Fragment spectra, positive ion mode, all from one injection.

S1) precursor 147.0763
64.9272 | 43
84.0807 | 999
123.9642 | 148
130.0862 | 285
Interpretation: Likely formula C5H10N2O3 ([M+H]+, ion C5H11N2O3+). The spectrum may be mixed. Eluted at 4.7 min. Energy setting: 40.

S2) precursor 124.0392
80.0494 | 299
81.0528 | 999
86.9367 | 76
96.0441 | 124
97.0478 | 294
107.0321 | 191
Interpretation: Ion formula C6H6NO2+; adduct and structure open. The spectrum may be mixed. Eluted at 4.7 min. Energy setting: 40.

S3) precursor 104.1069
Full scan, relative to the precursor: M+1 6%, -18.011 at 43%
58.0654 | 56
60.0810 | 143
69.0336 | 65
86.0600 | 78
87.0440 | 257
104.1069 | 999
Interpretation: Ion formula C5H14NO+; adduct and structure open. Eluted at 4.7 min. Energy setting: 40.

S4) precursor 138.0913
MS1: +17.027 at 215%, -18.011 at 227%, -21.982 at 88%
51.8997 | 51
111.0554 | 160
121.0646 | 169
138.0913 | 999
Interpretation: Ion formula C8H12NO+; adduct and structure open. Eluted at 4.8 min. Energy setting: 40.

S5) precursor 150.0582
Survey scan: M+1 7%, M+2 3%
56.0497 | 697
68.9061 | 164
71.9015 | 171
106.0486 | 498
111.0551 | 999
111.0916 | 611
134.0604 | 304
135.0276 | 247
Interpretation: Ion formula C5H12NO2S+; adduct and structure open. Much of the strong signal is not assigned to this ion. Eluted at 4.8 min. Energy setting: 40.

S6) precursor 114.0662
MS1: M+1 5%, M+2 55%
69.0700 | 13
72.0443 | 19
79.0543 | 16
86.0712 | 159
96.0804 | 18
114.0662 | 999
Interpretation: Tentatively Creatinine, CN1CC(=O)NC1=N or a related isomer (C4H7N3O, [M+H]+). Likely class: Carboxylic acids and derivatives. Eluted at 4.8 min. Energy setting: 40.
Structure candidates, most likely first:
Creatinine, CN1CC(=O)NC1=N as [M+H]+, p=0.27
Creatine, CN(CC(=O)O)C(=N)N as [M+H-H2O]+, p=0.07
not listed, p=0.66
Annotated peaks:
72.0443 C3H6NO+ (loss of CH2N2)
86.0712 C3H8N3+ (loss of CO)
114.0662 C4H8N3O+ precursor

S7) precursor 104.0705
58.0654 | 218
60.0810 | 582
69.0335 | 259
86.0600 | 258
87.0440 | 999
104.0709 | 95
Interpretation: Likely formula C4H9NO2 ([M+H]+, ion C4H10NO2+). The spectrum may be mixed. Eluted at 4.8 min. Energy setting: 40.
Structure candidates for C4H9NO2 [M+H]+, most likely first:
gamma-Aminobutyric acid, NCCCC(=O)O, p=0.29
3-Aminobutanoic acid, CC(N)CC(=O)O, p=0.04
not listed, p=0.67
Annotated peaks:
58.0654 C3H8N+ (loss of CH2O2)
60.0810 C3H10N+ (loss of CO2)
69.0335 C4H5O+ (loss of H2O + NH3)
86.0600 C4H8NO+ (loss of H2O)
87.0440 C4H7O2+ (loss of NH3)
104.0709 C4H10NO2+ precursor

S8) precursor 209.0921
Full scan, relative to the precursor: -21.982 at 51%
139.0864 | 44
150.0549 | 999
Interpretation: Ion formula probably C10H13N2O3+. Eluted at 4.8 min. Energy setting: 40.
Annotated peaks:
139.0864 C7H11N2O+ (loss of C3H2O2)
150.0549 C8H8NO2+ (loss of C2H5NO)

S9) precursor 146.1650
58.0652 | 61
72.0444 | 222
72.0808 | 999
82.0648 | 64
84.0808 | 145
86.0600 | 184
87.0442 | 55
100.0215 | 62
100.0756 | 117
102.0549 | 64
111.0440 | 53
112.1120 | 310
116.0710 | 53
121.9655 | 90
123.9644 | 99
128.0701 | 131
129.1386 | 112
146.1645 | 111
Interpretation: [M+H]+ of C7H19N3, probably spermidine, NCCCCNCCCN. Likely class: Organonitrogen compounds. This scan alone may not settle the call. Eluted at 4.8 min. Energy setting: 40.
Structure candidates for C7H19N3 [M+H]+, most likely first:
spermidine, NCCCCNCCCN, p=0.85
not listed, p=0.15
Annotated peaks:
58.0652 C3H8N+ (loss of C4H12N2)
72.0808 C4H10N+ (loss of C3H10N2)
129.1386 C7H17N2+ (loss of NH3)
146.1645 C7H20N3+ precursor

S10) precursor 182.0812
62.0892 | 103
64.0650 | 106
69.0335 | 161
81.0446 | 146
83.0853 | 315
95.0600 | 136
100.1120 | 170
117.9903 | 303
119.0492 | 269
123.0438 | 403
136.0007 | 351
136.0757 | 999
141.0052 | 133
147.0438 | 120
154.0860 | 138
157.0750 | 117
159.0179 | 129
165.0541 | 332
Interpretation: Ion formula probably C9H12NO3+. This spectrum alone may not be enough to confirm it. The spectrum may be mixed. Eluted at 4.8 min. Energy setting: 40.
Structure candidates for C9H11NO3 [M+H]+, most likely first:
Tyrosine, NC(Cc1ccc(O)cc1)C(=O)O, p=0.19
o-Tyrosine, NC(Cc1ccccc1O)C(=O)O, p=0.15
not listed, p=0.66
Annotated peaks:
69.0335 C4H5O+
83.0853 C6H11+ (loss of C3HNO3)
119.0492 C8H7O+ (loss of CH5NO2)
123.0438 C7H7O2+ (loss of C2H5NO)
136.0757 C8H10NO+ (loss of CH2O2)
147.0438 C9H7O2+ (loss of H2O + NH3)
154.0860 C8H12NO2+ (loss of CO)
165.0541 C9H9O3+ (loss of NH3)

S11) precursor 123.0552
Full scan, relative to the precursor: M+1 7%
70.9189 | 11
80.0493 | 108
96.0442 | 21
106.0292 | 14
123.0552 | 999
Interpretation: [M+H]+ of C6H6N2O, probably Nicotinamide, NC(=O)c1cccnc1. Likely class: Pyridines and derivatives. Eluted at 4.8 min. Energy setting: 40.
Structure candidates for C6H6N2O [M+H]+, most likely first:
Nicotinamide, NC(=O)c1cccnc1, p=0.87
not listed, p=0.13
Annotated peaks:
80.0493 C5H6N+ (loss of HNCO)
96.0442 C5H6NO+ (loss of HCN)
106.0292 C6H4NO+ (loss of NH3)
123.0552 C6H7N2O+ precursor

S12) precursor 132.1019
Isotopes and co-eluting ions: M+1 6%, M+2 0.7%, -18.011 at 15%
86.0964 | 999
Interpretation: Likely formula C6H13NO2 ([M+H]+, ion C6H14NO2+). Eluted at 4.8 min. Energy setting: 40.
Structure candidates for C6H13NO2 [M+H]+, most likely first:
Leucine, CC(C)CC(N)C(=O)O, p=0.36
Isoleucine, CCC(C)C(N)C(=O)O, p=0.09
not listed, p=0.55
Annotated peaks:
86.0964 C5H12N+ (loss of CH2O2)

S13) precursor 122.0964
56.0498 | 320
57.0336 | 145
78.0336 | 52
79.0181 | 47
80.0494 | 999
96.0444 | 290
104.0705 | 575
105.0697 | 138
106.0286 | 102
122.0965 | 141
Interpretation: Likely formula C8H11N ([M+H]+, ion C8H12N+). The spectrum may be mixed. Eluted at 4.8 min. Energy setting: 40.
Structure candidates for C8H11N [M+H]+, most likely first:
2-prop-1-enyl-2,3-dihydropyridine, CC=CC1CC=CC=N1, p=0.10
Phenethylamine, NCCc1ccccc1, p=0.05
not listed, p=0.85
Annotated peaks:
56.0498 C3H6N+ (loss of C5H6)
78.0336 C5H4N+ (loss of C3H8)
80.0494 C5H6N+ (loss of C3H6)
105.0697 C8H9+ (loss of NH3)
122.0965 C8H12N+ precursor

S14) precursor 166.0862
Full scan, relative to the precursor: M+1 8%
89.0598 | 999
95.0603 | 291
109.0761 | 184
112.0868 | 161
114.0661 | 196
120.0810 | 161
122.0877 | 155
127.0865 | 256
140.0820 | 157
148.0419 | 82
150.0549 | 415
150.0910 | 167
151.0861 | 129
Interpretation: Likely formula C9H11NO2 ([M+H]+, ion C9H12NO2+). Eluted at 4.8 min. Energy setting: 40.

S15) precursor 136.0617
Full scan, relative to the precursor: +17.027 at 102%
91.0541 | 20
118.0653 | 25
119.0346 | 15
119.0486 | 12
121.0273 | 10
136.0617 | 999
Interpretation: Ion formula probably C5H6N5+. Eluted at 4.9 min. Energy setting: 40.

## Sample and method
Source given for the study: Homo sapiens
Acquired on: Thermo Q Exactive Plus Orbitrap
Preparation in this study: CD163 magnetic bead isolation of myeloid cells, dried, reconstituted in 50% acetonitrile; HILIC XBridge Amide column, Q Exactive Plus, positive/negative polarity switching, m/z 70-850.
This injection: material: Brain; chromatography: HILIC; Water''s Xbridge amide (100 x 3mm, 3.5 um)
Title: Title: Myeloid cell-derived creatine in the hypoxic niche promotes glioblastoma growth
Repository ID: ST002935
